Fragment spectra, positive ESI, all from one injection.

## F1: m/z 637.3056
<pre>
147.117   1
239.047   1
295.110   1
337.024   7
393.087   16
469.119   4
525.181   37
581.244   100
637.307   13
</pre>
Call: Precursor loses C4H8 to 581.244. Tentative composition C33H51O8P2+. Another ion of the same compound would help confirm this. Confidence 0.72. Observed at 23.1 min.

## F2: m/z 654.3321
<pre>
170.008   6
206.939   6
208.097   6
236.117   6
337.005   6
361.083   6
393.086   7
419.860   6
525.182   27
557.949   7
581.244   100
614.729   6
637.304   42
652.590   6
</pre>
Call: Precursor loses NH3 to 637.304. Fragment formulas: 637.304 C33H51O8P2+, 581.244 C29H43O8P2+, 525.182 C25H35O8P2+, 393.086 C15H23O8P2+, 208.097 C11H14NO3+, 170.008 C6H4NO5+. Tentative composition C33H54NO8P2+. Confidence 0.58. Observed at 23.1 min.
Candidates for C33H50O8P2 [M+NH4]+, with the chance of each: CC(C)(C)c1ccc(OP2(=O)OCC3(CO2)COP(=O)(Oc2ccc(C(C)(C)C)cc2C(C)(C)C)OC3)c(C(C)(C)C)c1, p=0.17; not listed, p=0.83

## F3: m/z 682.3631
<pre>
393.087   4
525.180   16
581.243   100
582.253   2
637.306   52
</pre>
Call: Precursor loses C2H7N to 637.306. Ranked ion formulas (unconfirmed): C31H56NO15+ 0.72. If C31H56NO15+: assigned ions: 637.306 C29H49O15+, 581.243 C25H41O15+, 525.180 C21H33O15+. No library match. Observed at 23.2 min.

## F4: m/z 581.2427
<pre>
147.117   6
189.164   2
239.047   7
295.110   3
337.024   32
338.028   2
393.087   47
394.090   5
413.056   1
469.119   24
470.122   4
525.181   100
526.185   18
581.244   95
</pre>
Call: Precursor loses C4H8 to 525.181. By mass alone: 147.117 C11H15+. No formula scored well. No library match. Observed at 23.2 min.

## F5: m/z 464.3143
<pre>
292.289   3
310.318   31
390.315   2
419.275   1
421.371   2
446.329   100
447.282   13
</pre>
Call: Ion formula C23H47NO6P+; adduct and structure open. This scan alone may not settle the call. Some main peaks are unassigned, so the spectrum may be mixed. Observed at 23.4 min.

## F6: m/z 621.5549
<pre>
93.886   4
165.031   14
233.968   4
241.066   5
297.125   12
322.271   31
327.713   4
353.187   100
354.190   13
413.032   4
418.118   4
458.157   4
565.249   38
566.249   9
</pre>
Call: Tentative composition C36H74N2NaO4+. Another ion of the same compound would help confirm this. Observed at 23.4 min.

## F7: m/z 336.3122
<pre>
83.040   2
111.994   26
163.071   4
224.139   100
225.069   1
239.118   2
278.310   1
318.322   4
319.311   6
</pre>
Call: Ion formula C19H38N5+; adduct and structure open. This scan alone may not settle the call. Some main peaks are unassigned, so the spectrum may be mixed. Observed at 23.6 min.

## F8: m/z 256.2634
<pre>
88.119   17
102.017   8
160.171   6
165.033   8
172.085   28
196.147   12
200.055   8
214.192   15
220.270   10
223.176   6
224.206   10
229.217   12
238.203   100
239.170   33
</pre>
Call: Tentative composition C16H34NO+. Observed at 23.6 min.

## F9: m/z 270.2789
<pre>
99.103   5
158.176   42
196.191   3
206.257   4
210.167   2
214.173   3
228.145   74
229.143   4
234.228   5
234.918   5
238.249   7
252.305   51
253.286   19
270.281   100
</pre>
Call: Tentative composition C17H36NO+. This scan alone may not settle the call. Some main peaks are unassigned, so the spectrum may be mixed. Observed at 23.6 min.

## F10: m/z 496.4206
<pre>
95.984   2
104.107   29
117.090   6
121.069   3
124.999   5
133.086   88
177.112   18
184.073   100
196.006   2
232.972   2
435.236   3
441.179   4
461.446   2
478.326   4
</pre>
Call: By mass alone: 133.086 C6H13O3+, 104.107 C5H14NO+. Possible markers: 133.086 (polyethylene glycol unit), 104.107 (choline). No formula scored well. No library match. Observed at 23.6 min.

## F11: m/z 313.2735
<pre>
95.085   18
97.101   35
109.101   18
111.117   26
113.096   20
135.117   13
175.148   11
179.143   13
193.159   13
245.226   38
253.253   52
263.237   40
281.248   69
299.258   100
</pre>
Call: Precursor loses CH4O to 281.248, C2H4O2 to 253.253. Fragments: 299.258 C18H35O3+, 281.248 C18H33O2+, 263.237 C18H31O+, 253.253 C17H33O+. Likely formula C19H36O3 ([M+H]+, ion C19H37O3+). Confidence 0.89. Observed at 23.7 min.

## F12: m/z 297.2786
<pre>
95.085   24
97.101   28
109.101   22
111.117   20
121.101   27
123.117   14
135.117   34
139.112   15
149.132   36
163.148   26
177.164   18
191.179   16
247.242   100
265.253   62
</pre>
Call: Precursor loses CH4O to 265.253. Assigned ions: 265.253 C18H33O+, 247.242 C18H31+, 149.132 C11H17+, 135.117 C10H15+, 121.101 C9H13+, 97.101 C7H13+. Likely formula C19H36O2 ([M+H]+, ion C19H37O2+). Likely class: Fatty Acyls. Confidence 0.97. Observed at 23.7 min.

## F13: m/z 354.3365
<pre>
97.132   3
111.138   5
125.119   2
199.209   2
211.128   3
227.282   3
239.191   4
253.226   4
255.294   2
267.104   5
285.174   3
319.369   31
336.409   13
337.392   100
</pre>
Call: Tentative composition C22H44NO2+. Some main peaks are unassigned, so the spectrum may be mixed. Observed at 23.9 min.

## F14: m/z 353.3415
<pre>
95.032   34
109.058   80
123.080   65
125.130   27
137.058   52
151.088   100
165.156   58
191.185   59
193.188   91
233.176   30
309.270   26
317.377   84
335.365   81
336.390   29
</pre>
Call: Ion formula C23H45O2+; adduct and structure open. This scan alone may not settle the call. Some main peaks are unassigned, so the spectrum may be mixed. Observed at 24.0 min.

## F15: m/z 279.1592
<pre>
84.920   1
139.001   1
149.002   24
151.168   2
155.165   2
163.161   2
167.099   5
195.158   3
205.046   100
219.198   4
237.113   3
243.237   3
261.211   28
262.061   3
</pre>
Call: Ion formula C16H23O4+; adduct and structure open. This scan alone may not settle the call. Some main peaks are unassigned, so the spectrum may be mixed. Observed at 24.0 min.

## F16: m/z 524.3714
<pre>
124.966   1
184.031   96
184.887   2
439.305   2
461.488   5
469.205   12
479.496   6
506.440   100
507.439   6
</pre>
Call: Tentative composition C26H55NO7P+. Some main peaks are unassigned, so the spectrum may be mixed. Observed at 24.1 min.

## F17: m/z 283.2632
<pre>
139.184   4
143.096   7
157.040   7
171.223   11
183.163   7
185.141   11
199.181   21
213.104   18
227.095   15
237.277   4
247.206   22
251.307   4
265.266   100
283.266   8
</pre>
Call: Ion formula C18H35O2+; adduct and structure open. This scan alone may not settle the call. Some main peaks are unassigned, so the spectrum may be mixed. Observed at 24.2 min.

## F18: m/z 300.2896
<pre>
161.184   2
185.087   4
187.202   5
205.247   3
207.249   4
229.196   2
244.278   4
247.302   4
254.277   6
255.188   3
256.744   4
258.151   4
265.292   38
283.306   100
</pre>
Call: Ion formula C18H38NO2+; adduct and structure open. Some main peaks are unassigned, so the spectrum may be mixed. Observed at 24.2 min.

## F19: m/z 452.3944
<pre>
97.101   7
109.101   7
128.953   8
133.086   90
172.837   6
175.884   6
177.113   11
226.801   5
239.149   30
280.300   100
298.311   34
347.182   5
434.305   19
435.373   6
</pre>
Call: Tentative composition C24H54NO6+. This spectrum alone may not be enough to confirm it. Observed at 24.2 min.

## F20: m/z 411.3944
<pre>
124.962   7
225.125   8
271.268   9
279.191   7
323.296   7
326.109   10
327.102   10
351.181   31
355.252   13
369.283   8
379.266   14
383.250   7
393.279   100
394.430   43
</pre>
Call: Tentative composition C25H51N2O2+. This scan alone may not settle the call. Some main peaks are unassigned, so the spectrum may be mixed. Observed at 24.3 min.

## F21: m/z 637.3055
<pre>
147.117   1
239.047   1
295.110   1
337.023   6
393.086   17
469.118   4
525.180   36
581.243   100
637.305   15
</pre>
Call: Precursor loses C4H8 to 581.243. Ranked ion formulas (unconfirmed): C29H49O15+ 0.78. The first would be C29H48O15 as [M+H]+. If C29H49O15+: assigned ions: 581.243 C25H41O15+, 525.180 C21H33O15+. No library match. Observed at 24.3 min.

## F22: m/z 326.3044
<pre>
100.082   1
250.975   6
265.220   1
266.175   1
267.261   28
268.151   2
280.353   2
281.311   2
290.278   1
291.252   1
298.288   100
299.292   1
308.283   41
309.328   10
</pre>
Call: Ion formula C20H40NO2+; adduct and structure open. This scan alone may not settle the call. Observed at 24.4 min.

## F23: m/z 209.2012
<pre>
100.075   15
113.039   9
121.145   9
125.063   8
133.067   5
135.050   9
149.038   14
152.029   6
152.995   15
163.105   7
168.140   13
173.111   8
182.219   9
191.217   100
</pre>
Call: No formula scored well. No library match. Observed at 24.5 min.

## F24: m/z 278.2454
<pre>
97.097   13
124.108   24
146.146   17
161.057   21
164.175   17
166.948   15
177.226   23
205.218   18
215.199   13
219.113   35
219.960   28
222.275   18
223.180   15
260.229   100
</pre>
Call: Tentative composition C16H33NNaO+. Another ion of the same compound would help confirm this. Some main peaks are unassigned, so the spectrum may be mixed. Observed at 24.5 min.

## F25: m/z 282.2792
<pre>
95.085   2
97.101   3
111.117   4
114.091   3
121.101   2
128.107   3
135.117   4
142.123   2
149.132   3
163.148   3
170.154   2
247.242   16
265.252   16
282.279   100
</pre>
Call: Precursor loses NH3 to 265.252, H2O + NH3 to 247.242. Main product ions: 265.252 C18H33O+, 247.242 C18H31+, 149.132 C11H17+, 135.117 C10H15+, 114.091 C6H12NO+, 111.117 C8H15+. Tentatively the lipid FA 18:1 amide (C18H35NO, [M+H]+). Confidence 0.61. Observed at 24.5 min.

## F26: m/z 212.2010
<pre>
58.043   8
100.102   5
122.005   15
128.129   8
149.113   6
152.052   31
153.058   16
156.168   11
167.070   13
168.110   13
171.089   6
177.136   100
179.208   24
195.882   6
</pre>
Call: Tentative composition C13H26NO+. This scan alone may not settle the call. Some main peaks are unassigned, so the spectrum may be mixed. Observed at 24.5 min.

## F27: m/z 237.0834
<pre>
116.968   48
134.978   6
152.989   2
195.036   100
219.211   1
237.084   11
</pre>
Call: Probably not a sample metabolite as such: calcium adduct ion, CaC8H21O3S+. Confidence 0.93. Observed at 24.5 min.

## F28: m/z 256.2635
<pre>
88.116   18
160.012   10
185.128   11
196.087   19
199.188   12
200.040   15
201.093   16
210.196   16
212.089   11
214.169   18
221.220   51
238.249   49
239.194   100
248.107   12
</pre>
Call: Tentative composition C16H34NO+. Some main peaks are unassigned, so the spectrum may be mixed. Observed at 24.6 min.

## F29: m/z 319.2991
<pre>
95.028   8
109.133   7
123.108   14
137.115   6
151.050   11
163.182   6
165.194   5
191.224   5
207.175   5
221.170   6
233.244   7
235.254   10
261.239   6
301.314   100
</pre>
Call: Ion formula C22H39O+; adduct and structure open. This scan alone may not settle the call. Some main peaks are unassigned, so the spectrum may be mixed. Observed at 24.7 min.

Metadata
Species: Homo sapiens
Mass spectrometer: LTQ Orbitrap Velos
Material: primary lung fibroblasts
Method: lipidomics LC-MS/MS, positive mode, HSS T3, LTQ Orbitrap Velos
Treatment: mock infection (no virus)
Time: 36 h
Project: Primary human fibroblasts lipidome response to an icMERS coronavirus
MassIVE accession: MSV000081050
